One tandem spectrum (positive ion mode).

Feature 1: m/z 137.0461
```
55.029[9] C2H3N2+ (loss of C3H2N2O)
56.942[1]
59.930[8]
59.962[1]
60.938[13]
67.029[2] C3H3N2+ (loss of C2H2N2O)
72.938[2]
77.941[4]
78.949[4]
82.040[9] C3H4N3+ (loss of C2HNO)
83.952[1]
90.948[3]
92.025[3] C4H2N3+ (loss of CH3NO)
94.040[11] C4H4N3+ (loss of HNCO)
94.944[1]
95.952[3]
96.959[2]
103.856[1]
106.944[5]
108.959[5]
110.035[22] C4H4N3O+ (loss of HCN)
112.051[2]
119.035[18] C5H3N4+ (loss of H2O)
120.019[1]
122.938[1]
124.954[2]
128.046[1]
137.046[100] precursor
```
[M+H]+ of C5H4N4O, probably Hypoxanthine, Oc1ncnc2nc[nH]c12. Estimated probability 0.71. tR 281 s.
Candidates for C5H4N4O [M+H]+, with the chance of each: 71% Hypoxanthine, Oc1ncnc2nc[nH]c12; 7% Allopurinol, Oc1ncnc2n[nH]cc12; 3% 2-Hydroxypurine, O=c1ncc2[nH]cnc2[nH]1; 3% 3,4-dihydroimidazo[4,5-b]pyrazin-5-one, O=c1cnc2nc[nH]c2[nH]1; 16% not listed

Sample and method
Species: Mus musculus
Acquired on: Orbitrap ID-X
Preparation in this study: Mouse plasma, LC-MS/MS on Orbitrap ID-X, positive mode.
Treatment: Bothrops atrox venom
Material: plasma
Time: 24 h
Method: positive mode, Orbitrap ID-X
Project: Snake Metabolomics bothrops Daboia
Keywords: Snake Metabolomics
Accession: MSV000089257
